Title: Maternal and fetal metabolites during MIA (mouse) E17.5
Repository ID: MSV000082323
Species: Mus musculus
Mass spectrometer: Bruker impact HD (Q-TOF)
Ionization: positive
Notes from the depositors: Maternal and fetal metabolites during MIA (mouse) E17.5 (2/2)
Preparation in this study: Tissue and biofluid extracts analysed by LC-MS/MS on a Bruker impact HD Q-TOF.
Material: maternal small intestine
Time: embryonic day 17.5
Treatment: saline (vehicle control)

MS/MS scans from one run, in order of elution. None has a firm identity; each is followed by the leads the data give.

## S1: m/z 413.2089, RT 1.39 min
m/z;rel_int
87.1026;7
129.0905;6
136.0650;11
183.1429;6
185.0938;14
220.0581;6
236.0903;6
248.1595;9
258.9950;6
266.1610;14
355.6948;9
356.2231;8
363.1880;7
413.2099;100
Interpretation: No formula scored well. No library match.

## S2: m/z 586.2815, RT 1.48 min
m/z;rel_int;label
84.0829;4;
86.0969;6;C5H12N+
101.0698;3;
181.0645;4;C13H9O+
183.1483;8;C10H19N2O+
185.0927;12;C8H13N2O3+
213.0891;19;C10H9N6+
227.0667;5;
243.1073;8;C8H19O8+
244.0942;6;C10H10N7O+
261.1198;13;C9H17N4O5+
326.1656;4;
454.2236;5;
586.2822;100;C24H40N7O10+ (precursor)
Interpretation: Ion C24H40N7O10+, likely [M+H]+ of C24H39N7O10; structure open. Class: Polypeptides. A better scan would help confirm this. Confidence 0.88.

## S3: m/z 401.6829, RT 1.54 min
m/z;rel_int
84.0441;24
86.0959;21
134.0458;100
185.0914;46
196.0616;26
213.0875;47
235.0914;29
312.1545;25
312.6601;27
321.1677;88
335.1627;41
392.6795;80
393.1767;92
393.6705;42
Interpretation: Small ions: 134.0458 C5H4N5+, 86.0959 C5H12N+, 84.0441 C4H6NO+. Often a marker: 86.0959 (leucine or isoleucine immonium), 84.0441 (glutamate or glutamine fragment); isomers are possible. No formula scored well. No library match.

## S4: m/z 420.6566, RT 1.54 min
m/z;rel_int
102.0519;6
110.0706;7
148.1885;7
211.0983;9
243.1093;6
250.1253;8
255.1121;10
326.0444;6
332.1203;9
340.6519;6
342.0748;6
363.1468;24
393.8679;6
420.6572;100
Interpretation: No formula scored well. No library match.

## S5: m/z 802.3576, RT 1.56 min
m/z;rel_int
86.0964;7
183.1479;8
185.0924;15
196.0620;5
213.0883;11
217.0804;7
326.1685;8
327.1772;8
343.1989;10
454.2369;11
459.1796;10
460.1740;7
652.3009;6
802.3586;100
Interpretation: Small ions: 86.0964 C5H12N+. Often a marker: 86.0964 (leucine or isoleucine immonium); isomers are possible. No formula scored well. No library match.

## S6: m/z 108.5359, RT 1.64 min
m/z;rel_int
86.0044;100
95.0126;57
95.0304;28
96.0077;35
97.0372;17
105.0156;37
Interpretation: No formula scored well. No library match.

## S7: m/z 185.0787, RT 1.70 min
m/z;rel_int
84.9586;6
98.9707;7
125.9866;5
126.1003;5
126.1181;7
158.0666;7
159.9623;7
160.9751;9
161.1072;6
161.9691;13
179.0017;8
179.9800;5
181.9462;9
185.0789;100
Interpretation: Losses from the precursor: HCN to 158.0666. No formula scored well. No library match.

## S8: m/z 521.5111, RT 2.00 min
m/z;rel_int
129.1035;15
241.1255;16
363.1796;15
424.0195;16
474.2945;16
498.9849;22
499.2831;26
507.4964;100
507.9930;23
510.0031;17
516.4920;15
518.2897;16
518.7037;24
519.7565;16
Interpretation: No formula scored well. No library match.
